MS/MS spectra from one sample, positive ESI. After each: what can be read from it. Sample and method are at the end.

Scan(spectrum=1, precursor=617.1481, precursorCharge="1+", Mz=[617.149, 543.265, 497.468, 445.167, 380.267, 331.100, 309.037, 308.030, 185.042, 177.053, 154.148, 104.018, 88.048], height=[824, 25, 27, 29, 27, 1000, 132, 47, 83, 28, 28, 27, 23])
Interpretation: [M+Na]+ of C27H30O15; probably kaempferol-3-O-rutinoside, CC1OC(OCC2OC(Oc3c(-c4ccc(O)cc4)oc4cc(O)cc(O)c4c3=O)C(O)C(O)C2O)C(O)C(O)C1O or a near isomer. Elutes at 4.4 min.
Ranked candidates for C27H30O15 [M+Na]+: kaempferol-3-O-rutinoside, CC1OC(OCC2OC(Oc3c(-c4ccc(O)cc4)oc4cc(O)cc(O)c4c3=O)C(O)C(O)C2O)C(O)C(O)C1O, p=0.81 | something else, p=0.19

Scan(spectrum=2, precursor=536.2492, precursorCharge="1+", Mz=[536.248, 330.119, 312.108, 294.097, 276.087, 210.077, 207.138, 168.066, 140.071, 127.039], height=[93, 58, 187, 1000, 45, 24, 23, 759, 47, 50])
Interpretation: Fragments: 330.119 C14H20NO8+, 312.108 C14H18NO7+, 294.097 C14H16NO6+, 168.066 C8H10NO3+. Best ion formula, uncertain: C27H38NO10+. Elutes at 4.5 min.

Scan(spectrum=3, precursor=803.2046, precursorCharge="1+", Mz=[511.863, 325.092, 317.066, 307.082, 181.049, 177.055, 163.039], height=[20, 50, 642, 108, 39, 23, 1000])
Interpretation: Fragment formulas: 325.092 C15H17O8+, 317.066 C16H13O7+, 307.082 C15H15O7+, 163.039 C9H7O3+. Best ion formula, uncertain: C37H39O20+. Elutes at 4.5 min.

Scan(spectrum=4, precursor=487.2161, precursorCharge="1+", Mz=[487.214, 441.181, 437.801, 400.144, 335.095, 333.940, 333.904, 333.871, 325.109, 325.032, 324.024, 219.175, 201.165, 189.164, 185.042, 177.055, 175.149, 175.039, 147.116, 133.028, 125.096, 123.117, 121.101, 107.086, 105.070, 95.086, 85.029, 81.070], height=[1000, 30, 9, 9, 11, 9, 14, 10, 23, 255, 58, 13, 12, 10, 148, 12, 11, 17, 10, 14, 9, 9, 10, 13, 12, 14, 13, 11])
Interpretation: Best ion formula, uncertain: C21H36NaO11+. A better scan would help confirm this. Elutes at 4.5 min.

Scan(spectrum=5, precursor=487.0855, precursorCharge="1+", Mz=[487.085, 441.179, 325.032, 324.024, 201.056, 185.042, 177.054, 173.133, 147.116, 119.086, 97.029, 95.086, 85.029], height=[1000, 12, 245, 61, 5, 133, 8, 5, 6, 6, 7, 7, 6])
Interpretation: Fragment formulas: 325.032 C15H10NaO7+, 185.042 C6H10NaO5+. [M+Na]+ of C21H20O12; a weak lead is Hyperoside, O=c1c(OC2OC(CO)C(O)C(O)C2O)c(-c2ccc(O)c(O)c2)oc2cc(O)cc(O)c12 or something close to it. Elutes at 4.5 min.
Ranked candidates for C21H20O12 [M+Na]+: Hyperoside, O=c1c(OC2OC(CO)C(O)C(O)C2O)c(-c2ccc(O)c(O)c2)oc2cc(O)cc(O)c12, p=0.64 | Isoquercitroside, O=c1c(OC2OC(C(O)CO)C(O)C2O)c(-c2ccc(O)c(O)c2)oc2cc(O)cc(O)c12, p=0.08 | something else, p=0.28

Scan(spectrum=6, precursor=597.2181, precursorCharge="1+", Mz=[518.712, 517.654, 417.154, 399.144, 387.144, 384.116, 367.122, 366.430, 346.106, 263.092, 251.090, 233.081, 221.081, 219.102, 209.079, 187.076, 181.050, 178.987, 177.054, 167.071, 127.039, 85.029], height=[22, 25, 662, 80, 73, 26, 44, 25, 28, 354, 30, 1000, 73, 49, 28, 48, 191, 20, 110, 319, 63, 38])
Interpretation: Main product ions: 417.154 C22H25O8+, 399.144 C22H23O7+, 263.092 C14H15O5+, 233.081 C13H13O4+, 181.050 C9H9O4+, 167.071 C9H11O3+. [M+H]+ of C28H36O14; a weak lead is COc1cc(C(=O)C2COC(c3cc(OC)c(OC4OC(CO)C(O)C(O)C4O)c(OC)c3)C2CO)cc(OC)c1O or something close to it. Elutes at 4.6 min.

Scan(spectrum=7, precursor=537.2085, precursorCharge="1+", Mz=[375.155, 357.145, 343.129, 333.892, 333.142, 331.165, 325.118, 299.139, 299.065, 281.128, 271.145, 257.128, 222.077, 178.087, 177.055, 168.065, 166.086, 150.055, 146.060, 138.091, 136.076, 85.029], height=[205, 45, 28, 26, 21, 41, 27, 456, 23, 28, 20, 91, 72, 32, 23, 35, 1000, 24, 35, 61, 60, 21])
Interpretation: Assigned ions: 375.155 C19H23N2O6+, 299.139 C17H19N2O3+, 222.077 C11H12NO4+, 166.086 C9H12NO2+, 138.091 C8H12NO+, 136.076 C8H10NO+. Best ion formula, uncertain: C25H33N2O11+. Elutes at 4.7 min.

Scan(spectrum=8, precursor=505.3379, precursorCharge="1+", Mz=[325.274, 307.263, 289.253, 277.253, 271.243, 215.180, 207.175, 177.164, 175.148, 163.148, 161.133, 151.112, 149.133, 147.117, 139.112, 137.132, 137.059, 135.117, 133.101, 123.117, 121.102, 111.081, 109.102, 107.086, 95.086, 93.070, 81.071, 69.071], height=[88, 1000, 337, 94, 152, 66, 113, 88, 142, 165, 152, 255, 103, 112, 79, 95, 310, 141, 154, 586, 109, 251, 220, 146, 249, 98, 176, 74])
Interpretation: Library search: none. Ranked ion formulas (unconfirmed): C26H49O9+, score 0.79. If right, neutral C26H48O9, [M+H]+. Under C26H49O9+: fragment formulas: 307.263 C20H35O2+, 151.112 C10H15O+, 137.059 C8H9O2+, 123.117 C9H15+. Elutes at 4.7 min.

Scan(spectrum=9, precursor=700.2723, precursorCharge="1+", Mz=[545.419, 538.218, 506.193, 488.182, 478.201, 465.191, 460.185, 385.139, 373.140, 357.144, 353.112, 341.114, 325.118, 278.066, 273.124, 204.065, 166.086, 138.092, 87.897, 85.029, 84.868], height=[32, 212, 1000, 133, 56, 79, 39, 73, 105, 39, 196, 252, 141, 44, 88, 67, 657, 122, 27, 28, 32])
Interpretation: Main product ions: 538.218 C28H32N3O8+, 506.193 C27H28N3O7+, 488.182 C27H26N3O6+, 341.114 C18H17N2O5+, 325.118 C18H17N2O4+, 166.086 C9H12NO2+. Best ion formula, uncertain: C34H42N3O13+. Elutes at 4.7 min.

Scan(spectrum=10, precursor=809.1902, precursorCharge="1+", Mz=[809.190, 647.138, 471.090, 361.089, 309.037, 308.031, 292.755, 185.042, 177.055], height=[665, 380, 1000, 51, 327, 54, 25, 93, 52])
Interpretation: Fragments: 471.090 C21H20NaO11+, 309.037 C15H10NaO6+, 185.042 C6H10NaO5+, 177.055 C10H9O3+. [M+Na]+ of C37H38O19; a weak lead is COc1cc(C=CC(=O)OCC2OC(Oc3c(-c4ccc(O)cc4)oc4cc(OC5OC(CO)C(O)C(O)C5O)cc(O)c4c3=O)C(O)C(O)C2O)ccc1O or something close to it. Elutes at 4.8 min.
Ranked candidates for C37H38O19 [M+Na]+: COc1cc(C=CC(=O)OCC2OC(Oc3c(-c4ccc(O)cc4)oc4cc(OC5OC(CO)C(O)C(O)C5O)cc(O)c4c3=O)C(O)C(O)C2O)ccc1O, p=0.26 | COc1cc(C=CC(=O)OC2C(Oc3cc(O)c4c(=O)c(OC5OC(CO)C(O)C(O)C5O)c(-c5ccc(O)cc5)oc4c3)OC(CO)C(O)C2O)ccc1O, p=0.06 | COc1cc(C=CC(=O)OCC2OC(Oc3cc(O)c4c(=O)c(OC5OC(CO)C(O)C(O)C5O)c(-c5ccc(O)cc5)oc4c3)C(O)C(O)C2O)ccc1O (in silico), p=0.03 | something else, p=0.65

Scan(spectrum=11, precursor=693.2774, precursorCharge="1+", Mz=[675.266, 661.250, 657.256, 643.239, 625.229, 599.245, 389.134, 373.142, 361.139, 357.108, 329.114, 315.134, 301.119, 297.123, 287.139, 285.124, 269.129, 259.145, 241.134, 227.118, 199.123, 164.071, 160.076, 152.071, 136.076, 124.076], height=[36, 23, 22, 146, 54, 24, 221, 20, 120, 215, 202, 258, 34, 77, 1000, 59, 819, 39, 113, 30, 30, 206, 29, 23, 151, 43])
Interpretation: Likely formula C35H40N4O11 ([M+H]+, ion C35H41N4O11+). Elutes at 4.8 min.

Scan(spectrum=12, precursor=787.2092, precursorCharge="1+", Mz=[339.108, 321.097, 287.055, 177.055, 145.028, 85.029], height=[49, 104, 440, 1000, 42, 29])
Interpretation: Fragment formulas: 339.108 C16H19O8+, 321.097 C16H17O7+, 287.055 C15H11O6+, 177.055 C10H9O3+, 145.028 C9H5O2+. [M+H]+ of C37H38O19; a weak lead is COc1cc(C=CC(=O)OCC2OC(Oc3c(-c4ccc(O)cc4)oc4cc(OC5OC(CO)C(O)C(O)C5O)cc(O)c4c3=O)C(O)C(O)C2O)ccc1O or something close to it. Elutes at 4.8 min.
Ranked candidates for C37H38O19 [M+H]+: COc1cc(C=CC(=O)OCC2OC(OC3C(Oc4c(-c5ccc(O)cc5)oc5cc(O)cc(O)c5c4=O)OC(CO)C(O)C3O)C(O)C(O)C2O)ccc1O, p=0.09 | COc1cc(C=CC(=O)OCC2OC(Oc3c(-c4ccc(O)cc4)oc4cc(OC5OC(CO)C(O)C(O)C5O)cc(O)c4c3=O)C(O)C(O)C2O)ccc1O, p=0.05 | COc1cc(C=CC(=O)OC2C(Oc3cc(O)c4c(=O)c(OC5OC(CO)C(O)C(O)C5O)c(-c5ccc(O)cc5)oc4c3)OC(CO)C(O)C2O)ccc1O, p=0.05 | Allivictoside F, COc1cc(C=CC(=O)OC2C(Oc3c(-c4ccc(O)cc4)oc4cc(OC5OC(CO)C(O)C(O)C5O)cc(O)c4c3=O)OC(CO)C(O)C2O)ccc1O, p=0.04 | something else, p=0.77

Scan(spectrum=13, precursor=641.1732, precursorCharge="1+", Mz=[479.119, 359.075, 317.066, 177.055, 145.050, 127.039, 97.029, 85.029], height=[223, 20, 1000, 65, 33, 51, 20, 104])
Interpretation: Fragment formulas: 479.119 C22H23O12+, 317.066 C16H13O7+. Likely formula C28H32O17 ([M+H]+, ion C28H33O17+). Elutes at 4.8 min.
Ranked candidates for C28H32O17 [M+H]+: Isorhamnetin 3-gentiobioside, COc1cc(-c2oc3cc(O)cc(O)c3c(=O)c2OC2OC(COC3OC(CO)C(O)C(O)C3O)C(O)C(O)C2O)ccc1O, p=0.30 | Isorhamnetin 3-sophoroside, COc1cc(-c2oc3cc(O)cc(O)c3c(=O)c2OC2OC(CO)C(O)C(O)C2OC2OC(CO)C(O)C(O)C2O)ccc1O, p=0.09 | RH-Mpap, COc1cc(O)c2c(=O)c(OC3OC(CO)C(O)C(O)C3OC3OC(CO)C(O)C(O)C3O)c(-c3ccc(O)c(O)c3)oc2c1, p=0.03 | something else, p=0.58

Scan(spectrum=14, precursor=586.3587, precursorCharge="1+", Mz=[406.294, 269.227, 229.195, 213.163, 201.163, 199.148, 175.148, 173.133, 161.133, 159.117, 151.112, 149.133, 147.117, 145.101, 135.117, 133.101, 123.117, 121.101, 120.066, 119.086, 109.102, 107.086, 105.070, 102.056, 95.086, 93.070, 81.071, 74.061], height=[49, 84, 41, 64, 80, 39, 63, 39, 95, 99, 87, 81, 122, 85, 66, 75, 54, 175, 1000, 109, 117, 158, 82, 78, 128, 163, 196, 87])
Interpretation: Fragments: 121.101 C9H13+, 120.066 C4H10NO3+, 81.071 C6H9+. Likely formula C30H51NO10 ([M+H]+, ion C30H52NO10+). Elutes at 4.9 min.

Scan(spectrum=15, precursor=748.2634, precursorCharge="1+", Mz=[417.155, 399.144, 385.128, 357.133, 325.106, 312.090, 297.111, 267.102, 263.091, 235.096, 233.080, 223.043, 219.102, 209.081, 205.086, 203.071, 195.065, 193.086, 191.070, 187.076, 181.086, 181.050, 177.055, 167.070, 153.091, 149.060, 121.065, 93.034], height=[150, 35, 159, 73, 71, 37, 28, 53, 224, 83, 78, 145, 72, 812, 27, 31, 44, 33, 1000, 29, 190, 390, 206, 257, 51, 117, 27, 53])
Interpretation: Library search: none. Ranked ion formulas (unconfirmed): C32H46NO19+, score 0.26; C36H46NO14S+, score 0.09. By mass alone: 93.034 C6H5O+. Elutes at 4.9 min.

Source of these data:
Source: Celosia argentea
Instrument: Orbitrap Fusion
Setting: botanical garden, adult live plants
Material: leaf
Project: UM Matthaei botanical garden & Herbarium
